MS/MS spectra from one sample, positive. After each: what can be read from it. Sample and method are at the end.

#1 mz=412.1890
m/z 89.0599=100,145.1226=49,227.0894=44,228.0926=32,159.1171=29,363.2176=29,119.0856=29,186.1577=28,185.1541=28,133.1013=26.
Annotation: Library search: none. Formula: undetermined. Small ions: 159.1171 C12H15+, 145.1226 C8H17O2+, 133.1013 C10H13+, 119.0856 C9H11+, 89.0599 C4H9O2+. Commonly read as 89.0599 (polyethylene glycol unit), though other structures fit. RT 10.3 min.

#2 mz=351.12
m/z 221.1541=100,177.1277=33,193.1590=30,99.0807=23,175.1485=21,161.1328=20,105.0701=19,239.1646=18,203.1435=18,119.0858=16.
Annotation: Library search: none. Formula: undetermined. Small ions: 161.1328 C12H17+, 119.0858 C9H11+, 105.0701 C8H9+, 99.0807 C6H11O+. RT 10.0 min.

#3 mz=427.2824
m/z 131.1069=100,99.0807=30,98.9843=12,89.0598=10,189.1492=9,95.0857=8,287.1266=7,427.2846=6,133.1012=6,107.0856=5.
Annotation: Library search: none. Formula: undetermined. Small ions: 133.1012 C10H13+, 131.1069 C7H15O2+, 107.0856 C8H11+, 99.0807 C6H11O+, 95.0857 C7H11+, 89.0598 C4H9O2+. RT 10.0 min.

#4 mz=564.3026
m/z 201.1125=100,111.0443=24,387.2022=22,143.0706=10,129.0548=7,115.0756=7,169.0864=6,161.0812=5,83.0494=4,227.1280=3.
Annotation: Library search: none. Formula: undetermined. Small ions: 143.0706 C7H11O3+, 129.0548 C6H9O3+, 115.0756 C6H11O2+, 111.0443 C6H7O2+. RT 10.0 min.

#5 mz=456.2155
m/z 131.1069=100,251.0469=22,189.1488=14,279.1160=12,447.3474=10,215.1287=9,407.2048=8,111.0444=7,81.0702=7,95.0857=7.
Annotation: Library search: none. Formula: undetermined. Small ions: 131.1069 C7H15O2+, 111.0444 C6H7O2+, 95.0857 C7H11+, 81.0702 C6H9+. RT 10.1 min.

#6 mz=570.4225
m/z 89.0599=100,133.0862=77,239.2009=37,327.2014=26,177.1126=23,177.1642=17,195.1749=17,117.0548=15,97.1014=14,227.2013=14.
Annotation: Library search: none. Formula: undetermined. Small ions: 133.0862 C6H13O3+, 117.0548 C5H9O3+, 97.1014 C7H13+, 89.0599 C4H9O2+. Commonly read as 133.0862 (polyethylene glycol unit), 89.0599 (polyethylene glycol unit), though other structures fit. RT 10.2 min.

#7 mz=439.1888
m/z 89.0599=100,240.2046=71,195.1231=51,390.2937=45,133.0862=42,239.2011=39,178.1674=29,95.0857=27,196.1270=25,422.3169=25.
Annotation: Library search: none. Formula: undetermined. Small ions: 133.0862 C6H13O3+, 95.0857 C7H11+, 89.0599 C4H9O2+. Commonly read as 133.0862 (polyethylene glycol unit), 89.0599 (polyethylene glycol unit), though other structures fit. RT 10.2 min.

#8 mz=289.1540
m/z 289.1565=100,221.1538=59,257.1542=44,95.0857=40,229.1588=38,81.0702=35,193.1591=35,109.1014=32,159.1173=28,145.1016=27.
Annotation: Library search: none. Formula: undetermined. Small ions: 159.1173 C12H15+, 145.1016 C11H13+, 109.1014 C8H13+, 95.0857 C7H11+, 81.0702 C6H9+. RT 10.3 min.

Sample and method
Source given for the study: environmental samples
MS platform: Q Exactive
Material: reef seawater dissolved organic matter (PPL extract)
Setting: coral reef, Moorea
Extract: solid-phase extraction (PPL)
Dataset: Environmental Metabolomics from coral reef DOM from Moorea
